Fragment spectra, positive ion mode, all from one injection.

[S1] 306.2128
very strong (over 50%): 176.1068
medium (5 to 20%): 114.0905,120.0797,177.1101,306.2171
No confident formula. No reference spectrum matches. Retention 217 s.

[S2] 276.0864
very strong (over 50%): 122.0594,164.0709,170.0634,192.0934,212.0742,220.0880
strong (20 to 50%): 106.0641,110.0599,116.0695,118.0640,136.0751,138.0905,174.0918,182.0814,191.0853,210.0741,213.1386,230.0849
Low-mass fragments fit 116.0695 C5H10NO2+. Tentative formulas, best first: C11H18NO5S+ (79% of fragment height). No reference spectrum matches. Retention 240 s.

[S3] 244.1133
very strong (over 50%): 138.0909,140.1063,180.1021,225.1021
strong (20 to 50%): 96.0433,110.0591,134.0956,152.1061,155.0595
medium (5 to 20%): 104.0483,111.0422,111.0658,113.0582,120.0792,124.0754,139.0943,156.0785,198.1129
Best ion formula, uncertain: C11H18NO5+. The call may need more than this one scan. Retention 220 s.

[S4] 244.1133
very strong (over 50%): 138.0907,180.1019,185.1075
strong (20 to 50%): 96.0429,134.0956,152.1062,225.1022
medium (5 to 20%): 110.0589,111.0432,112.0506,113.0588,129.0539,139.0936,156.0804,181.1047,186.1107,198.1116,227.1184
Best ion formula, uncertain: C11H18NO5+. The call may need more than this one scan. Retention 227 s.

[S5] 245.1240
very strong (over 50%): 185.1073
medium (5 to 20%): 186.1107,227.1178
Best ion formula, uncertain: C14H17N2O2+. This scan alone may not settle the call. Retention 236 s.

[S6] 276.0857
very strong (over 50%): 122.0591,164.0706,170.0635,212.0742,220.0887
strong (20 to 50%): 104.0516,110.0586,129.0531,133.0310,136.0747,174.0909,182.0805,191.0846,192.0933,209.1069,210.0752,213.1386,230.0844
No confident formula. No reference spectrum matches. Retention 242 s.

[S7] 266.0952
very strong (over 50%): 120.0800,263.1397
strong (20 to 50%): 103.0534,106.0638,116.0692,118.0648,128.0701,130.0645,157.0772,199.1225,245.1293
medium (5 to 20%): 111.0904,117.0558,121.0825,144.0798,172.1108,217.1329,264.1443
No confident formula. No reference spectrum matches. Retention 225 s.

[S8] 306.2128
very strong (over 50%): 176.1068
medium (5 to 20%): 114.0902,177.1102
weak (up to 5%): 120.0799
No confident formula. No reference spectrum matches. Retention 215 s.

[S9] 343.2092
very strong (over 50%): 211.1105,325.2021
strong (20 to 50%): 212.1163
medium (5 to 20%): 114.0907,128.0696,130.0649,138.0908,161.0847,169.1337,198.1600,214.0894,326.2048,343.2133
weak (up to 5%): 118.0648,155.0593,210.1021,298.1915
Tentative formulas, best first: C19H27N4O2+ (91% of fragment height). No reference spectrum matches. Retention 218 s.

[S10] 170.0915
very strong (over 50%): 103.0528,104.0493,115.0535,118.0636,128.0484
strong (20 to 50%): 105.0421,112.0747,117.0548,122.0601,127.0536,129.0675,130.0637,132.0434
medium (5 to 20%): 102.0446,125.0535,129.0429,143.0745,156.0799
Best ion formula, uncertain: C7H12N3O2+. This scan alone may not settle the call. Much of the strong signal is not assigned to this ion. Retention 261 s.

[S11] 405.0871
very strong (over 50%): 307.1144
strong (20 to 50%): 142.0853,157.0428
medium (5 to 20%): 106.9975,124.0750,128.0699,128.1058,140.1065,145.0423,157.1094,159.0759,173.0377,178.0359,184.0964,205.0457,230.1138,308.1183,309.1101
Mass differences fit H3PO4 to 307.1144. Main product ions: 307.1144 C12H23N2O3S2+, 142.0853 C7H12NO2+. [M+H]+ of C12H25N2O7PS2, probably CSSCCNC(=O)CCNC(=O)C(O)C(C)(C)COP(=O)(O)O. Retention 243 s.
Candidates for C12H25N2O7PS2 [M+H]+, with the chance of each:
- 0.72 CSSCCNC(=O)CCNC(=O)C(O)C(C)(C)COP(=O)(O)O
- 0.28 not listed

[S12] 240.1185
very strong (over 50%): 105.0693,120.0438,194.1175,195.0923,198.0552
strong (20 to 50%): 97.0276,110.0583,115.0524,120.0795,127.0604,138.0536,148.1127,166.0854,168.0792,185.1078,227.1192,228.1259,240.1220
Best ion formula, uncertain: C12H18NO4+. This scan alone may not settle the call. Retention 260 s.
Candidates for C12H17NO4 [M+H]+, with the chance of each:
- 0.07 CC1=C(C(=O)O)C(C(C)C)C(C(=O)O)=C(C)N1
- 0.05 CCCC1C(C(=O)O)=C(C)NC(C)=C1C(=O)O
- 0.88 not listed

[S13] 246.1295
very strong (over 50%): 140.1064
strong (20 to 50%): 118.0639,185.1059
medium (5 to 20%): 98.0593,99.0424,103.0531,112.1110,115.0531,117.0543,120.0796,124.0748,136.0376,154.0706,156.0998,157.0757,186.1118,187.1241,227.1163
Tentative formulas, best first: C11H20NO5+ (81% of fragment height). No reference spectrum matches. Retention 214 s.

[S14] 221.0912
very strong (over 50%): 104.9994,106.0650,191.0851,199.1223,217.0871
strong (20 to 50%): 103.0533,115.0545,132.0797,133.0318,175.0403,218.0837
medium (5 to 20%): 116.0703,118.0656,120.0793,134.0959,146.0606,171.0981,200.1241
Mass differences fit C2H5NO2 to 146.0606. Best ion formula, uncertain: C11H13N2O3+. This scan alone may not settle the call. Much of the strong signal is not assigned to this ion. Retention 224 s.

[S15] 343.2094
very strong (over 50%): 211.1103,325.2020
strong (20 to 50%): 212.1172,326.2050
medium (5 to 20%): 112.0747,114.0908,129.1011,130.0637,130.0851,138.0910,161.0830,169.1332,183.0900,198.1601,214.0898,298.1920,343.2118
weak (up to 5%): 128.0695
Mass differences fit H2O to 325.2020. Tentative formulas, best first: C19H27N4O2+ (95% of fragment height). If right, neutral C19H26N4O2, [M+H]+. Assuming C19H27N4O2+: fragment formulas: 325.2020 C19H25N4O+, 212.1172 C13H14N3+, 211.1103 C15H15O+. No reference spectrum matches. Retention 216 s.

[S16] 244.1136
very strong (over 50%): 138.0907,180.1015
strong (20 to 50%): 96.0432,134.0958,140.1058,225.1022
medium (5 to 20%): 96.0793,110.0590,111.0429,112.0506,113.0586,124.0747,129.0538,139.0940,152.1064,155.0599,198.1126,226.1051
Best ion formula, uncertain: C11H18NO5+. The call may need more than this one scan. Retention 223 s.

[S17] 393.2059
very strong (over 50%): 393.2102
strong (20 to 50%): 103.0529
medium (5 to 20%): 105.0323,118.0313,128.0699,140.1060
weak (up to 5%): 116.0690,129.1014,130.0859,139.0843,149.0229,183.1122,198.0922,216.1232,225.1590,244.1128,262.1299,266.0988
Low-mass fragments fit 116.0690 C5H10NO2+. No confident formula. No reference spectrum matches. Retention 251 s.

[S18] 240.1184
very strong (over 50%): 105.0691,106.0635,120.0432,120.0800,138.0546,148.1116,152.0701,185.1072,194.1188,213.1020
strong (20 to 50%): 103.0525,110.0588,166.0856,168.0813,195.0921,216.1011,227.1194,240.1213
Ion C12H18NO4+, likely [M+H]+ of C12H17NO4; structure open. This scan alone may not settle the call. Retention 250 s.
Candidates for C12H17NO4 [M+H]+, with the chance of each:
- 0.13 CC1=C(C(=O)O)C(C(C)C)C(C(=O)O)=C(C)N1
- 0.08 CCCC1C(C(=O)O)=C(C)NC(C)=C1C(=O)O
- 0.79 not listed

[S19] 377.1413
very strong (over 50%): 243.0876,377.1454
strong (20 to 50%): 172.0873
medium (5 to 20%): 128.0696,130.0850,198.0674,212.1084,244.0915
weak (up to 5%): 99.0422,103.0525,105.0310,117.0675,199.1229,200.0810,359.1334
[M+H]+ of C17H20N4O6, probably Riboflavin, Cc1cc2nc3c(=O)[nH]c(=O)nc-3n(CC(O)C(O)C(O)CO)c2cc1C. Likely class: Pteridines and derivatives. Retention 244 s.
Candidates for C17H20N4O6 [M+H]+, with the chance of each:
- 0.89 Riboflavin, Cc1cc2nc3c(=O)[nH]c(=O)nc-3n(CC(O)C(O)C(O)CO)c2cc1C
- 0.11 not listed

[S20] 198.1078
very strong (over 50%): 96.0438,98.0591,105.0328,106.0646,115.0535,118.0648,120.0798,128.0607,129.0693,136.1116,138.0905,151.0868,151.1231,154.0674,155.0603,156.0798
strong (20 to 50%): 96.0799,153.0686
Low-mass fragments fit 151.1231 C9H15N2+. No confident formula. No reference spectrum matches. Retention 230 s.

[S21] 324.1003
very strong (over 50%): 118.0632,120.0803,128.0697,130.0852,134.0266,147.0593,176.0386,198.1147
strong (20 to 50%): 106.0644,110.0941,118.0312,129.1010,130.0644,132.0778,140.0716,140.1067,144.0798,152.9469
Low-mass fragments fit 140.0716 C7H10NO2+. Tentative formulas, best first: C14H18N3O4S+ (96% of fragment height). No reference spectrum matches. Retention 264 s.

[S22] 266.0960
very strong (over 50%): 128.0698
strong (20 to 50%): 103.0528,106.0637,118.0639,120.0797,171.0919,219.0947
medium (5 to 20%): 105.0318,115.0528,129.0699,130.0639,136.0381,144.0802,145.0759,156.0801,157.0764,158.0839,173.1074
Tentative formulas, best first: C12H16N3O2S+ (100% of fragment height). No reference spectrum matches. Retention 239 s.

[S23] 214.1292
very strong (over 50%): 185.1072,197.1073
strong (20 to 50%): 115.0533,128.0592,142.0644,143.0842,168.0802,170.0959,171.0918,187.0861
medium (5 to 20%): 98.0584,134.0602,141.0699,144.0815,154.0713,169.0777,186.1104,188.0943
No confident formula. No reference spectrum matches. Retention 246 s.

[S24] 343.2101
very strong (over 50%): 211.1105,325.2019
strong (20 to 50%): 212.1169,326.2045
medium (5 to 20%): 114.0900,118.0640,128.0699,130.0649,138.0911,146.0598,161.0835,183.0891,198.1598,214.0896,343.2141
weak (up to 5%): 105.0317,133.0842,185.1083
Mass differences fit H2O to 325.2019. Tentative formulas, best first: C19H27N4O2+ (95% of fragment height). If right, neutral C19H26N4O2, [M+H]+. Assuming C19H27N4O2+: main product ions: 325.2019 C19H25N4O+, 212.1169 C13H14N3+, 211.1105 C15H15O+, 198.1598 C10H20N3O+. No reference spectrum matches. Retention 226 s.

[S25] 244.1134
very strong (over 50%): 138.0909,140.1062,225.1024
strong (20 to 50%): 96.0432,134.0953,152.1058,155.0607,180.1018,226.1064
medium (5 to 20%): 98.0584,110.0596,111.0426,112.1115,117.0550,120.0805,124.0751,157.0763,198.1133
Mass differences fit C6H10O4 to 98.0584. Low-mass fragments fit 112.1115 C7H14N+. No confident formula. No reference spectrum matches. Retention 219 s.

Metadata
Organism: Photorhabdus or Xenorhabdus
Mass spectrometer: impact
Preparation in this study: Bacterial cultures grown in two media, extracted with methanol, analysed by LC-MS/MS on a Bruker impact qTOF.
Method: Bruker impact qTOF LC-MS/MS
Material: bacterial culture extract
Extract: methanol
Dataset: PhotoXeno Thai screen
